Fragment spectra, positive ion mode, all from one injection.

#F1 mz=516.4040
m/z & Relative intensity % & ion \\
107.0869 & 30 &  \\
109.1008 & 52 & C8H13+ \\
121.1000 & 35 &  \\
133.1018 & 37 &  \\
135.1155 & 32 &  \\
149.0969 & 23 & C10H13O+ \\
149.1303 & 50 &  \\
163.1464 & 29 &  \\
173.1318 & 48 & C13H17+ \\
183.1178 & 33 &  \\
187.1474 & 40 & C14H19+ \\
199.1477 & 28 & C15H19+ \\
201.1280 & 48 & C14H17O+ \\
205.1960 & 100 & C15H25+ \\
211.1461 & 25 &  \\
215.1426 & 45 & C15H19O+ \\
217.1572 & 45 &  \\
250.1424 & 81 & C14H20NO3+ \\
296.1497 & 24 &  \\
379.2963 & 23 &  \\
421.3475 & 35 & C30H45O+ loss of C2H9NO3 \\
439.3556 & 23 & C30H47O2+ loss of C2H7NO2 \\
What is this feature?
Composition C32H54NO4+; not identified further. A better scan would help confirm this. RT 522 s.

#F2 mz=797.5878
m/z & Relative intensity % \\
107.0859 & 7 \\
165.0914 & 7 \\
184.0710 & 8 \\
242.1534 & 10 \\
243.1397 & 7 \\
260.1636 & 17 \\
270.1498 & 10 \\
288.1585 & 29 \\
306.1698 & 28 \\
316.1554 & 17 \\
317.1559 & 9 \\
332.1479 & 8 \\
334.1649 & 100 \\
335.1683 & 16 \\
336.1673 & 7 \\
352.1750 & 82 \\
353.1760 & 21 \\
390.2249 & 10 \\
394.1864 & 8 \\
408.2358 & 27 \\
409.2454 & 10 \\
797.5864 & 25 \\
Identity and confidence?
Low-mass fragments fit 165.0914 C10H13O2+, 107.0859 C8H11+. RT 525 s.

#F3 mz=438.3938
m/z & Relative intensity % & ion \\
109.1020 & 22 & C8H13+ \\
111.1158 & 12 & C8H15+ \\
123.0813 & 12 & C8H11O+ \\
127.0412 & 40 &  \\
135.0846 & 12 &  \\
135.1180 & 21 &  \\
137.1321 & 11 & C10H17+ \\
149.0600 & 100 & C9H9O2+ \\
149.1309 & 17 &  \\
173.0960 & 28 & C12H13O+ \\
175.1126 & 18 &  \\
183.1028 & 17 &  \\
189.1591 & 12 &  \\
191.1062 & 81 & C12H15O2+ \\
197.1177 & 14 & C11H17O3+ \\
201.1304 & 11 &  \\
205.1936 & 22 &  \\
211.1290 & 14 &  \\
217.1964 & 11 &  \\
225.1464 & 21 &  \\
239.1623 & 15 &  \\
273.2551 & 12 &  \\
Which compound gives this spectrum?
Best ion formula, uncertain: C27H52NO3+. A better scan would help confirm this. RT 530 s.

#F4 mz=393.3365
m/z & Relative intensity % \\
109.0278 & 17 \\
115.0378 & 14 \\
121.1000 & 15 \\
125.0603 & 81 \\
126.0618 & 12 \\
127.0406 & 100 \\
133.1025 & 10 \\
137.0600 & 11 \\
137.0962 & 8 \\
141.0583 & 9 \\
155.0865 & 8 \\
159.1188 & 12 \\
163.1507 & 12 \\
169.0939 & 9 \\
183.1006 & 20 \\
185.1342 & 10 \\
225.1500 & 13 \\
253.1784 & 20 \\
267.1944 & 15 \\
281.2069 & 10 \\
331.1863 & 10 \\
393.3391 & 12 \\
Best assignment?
Best ion formula, uncertain: C25H45O3+. A better scan would help confirm this. RT 530 s.

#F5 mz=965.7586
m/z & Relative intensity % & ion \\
107.0879 & 9 &  \\
121.0990 & 8 &  \\
149.0973 & 7 &  \\
149.1361 & 6 &  \\
153.0919 & 6 &  \\
163.1500 & 7 &  \\
165.0907 & 9 & C10H13O2+ \\
205.1584 & 15 & C14H21O+ \\
205.1957 & 11 & C15H25+ \\
215.1408 & 6 &  \\
219.1750 & 10 & C15H23O+ \\
219.2115 & 20 & C16H27+ \\
405.3549 & 6 &  \\
423.3641 & 41 &  \\
424.3688 & 21 & C30H48O+• \\
460.2249 & 6 &  \\
483.3818 & 100 & C32H51O3+ \\
484.3837 & 41 &  \\
593.2819 & 6 &  \\
655.2484 & 7 &  \\
963.6177 & 7 &  \\
963.6688 & 9 &  \\
What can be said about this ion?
C64H101O6+; most likely C32H50O3 as [2M+H]+. No structure assigned. This ion alone may not settle the call. RT 532 s.

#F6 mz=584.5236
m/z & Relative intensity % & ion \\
109.1030 & 20 &  \\
125.0990 & 40 &  \\
133.1034 & 24 &  \\
135.0791 & 18 &  \\
147.1178 & 20 &  \\
149.0956 & 40 & C10H13O+ \\
165.0928 & 21 &  \\
189.1272 & 100 & C13H17O+ \\
193.1252 & 20 &  \\
205.1222 & 25 & C13H17O2+ \\
207.1372 & 33 & C13H19O2+ \\
211.1317 & 24 & C12H19O3+ \\
233.1559 & 21 &  \\
337.3452 & 23 & C23H45O+ \\
391.3549 & 22 &  \\
393.3703 & 18 & C26H49O2+ \\
421.4041 & 62 & C28H53O2+ \\
467.4218 & 23 &  \\
485.4332 & 70 & C33H57O2+ loss of C2H13NO3 \\
486.4347 & 22 &  \\
503.4429 & 44 & C33H59O3+ loss of C2H11NO2 \\
504.4524 & 23 & C33H60O3+• \\
Annotation?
Best ion formula, uncertain: C35H70NO5+. RT 533 s.

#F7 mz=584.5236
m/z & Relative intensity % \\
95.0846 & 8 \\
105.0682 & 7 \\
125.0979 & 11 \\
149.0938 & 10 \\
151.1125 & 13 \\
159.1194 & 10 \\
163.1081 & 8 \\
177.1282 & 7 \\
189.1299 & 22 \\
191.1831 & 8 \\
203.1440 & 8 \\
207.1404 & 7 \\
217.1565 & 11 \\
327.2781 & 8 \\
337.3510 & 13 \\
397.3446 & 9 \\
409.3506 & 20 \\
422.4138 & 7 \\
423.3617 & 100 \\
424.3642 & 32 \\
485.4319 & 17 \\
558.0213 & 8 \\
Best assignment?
Best ion formula, uncertain: C35H70NO5+. Much of the strong signal is not assigned to this ion. RT 534 s.

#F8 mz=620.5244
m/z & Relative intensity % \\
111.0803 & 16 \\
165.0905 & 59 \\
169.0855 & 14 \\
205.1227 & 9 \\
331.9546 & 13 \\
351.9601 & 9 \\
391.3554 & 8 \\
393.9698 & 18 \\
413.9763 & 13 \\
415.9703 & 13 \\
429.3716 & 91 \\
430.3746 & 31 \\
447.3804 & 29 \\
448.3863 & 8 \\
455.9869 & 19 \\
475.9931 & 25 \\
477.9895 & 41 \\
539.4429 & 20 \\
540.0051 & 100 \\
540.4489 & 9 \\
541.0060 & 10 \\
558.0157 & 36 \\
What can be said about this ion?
C38H70NO5+; most likely C38H66O5 as [M+NH4]+. No structure assigned. Much of the strong signal is not assigned to this ion. RT 536 s.

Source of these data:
Organism or sample type: Atta texana
MS platform: maXis
Material: fungus garden
Method: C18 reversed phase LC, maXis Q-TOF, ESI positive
Setting: fungus garden layer D
Extract: dichloromethane-methanol (2:1)
Project: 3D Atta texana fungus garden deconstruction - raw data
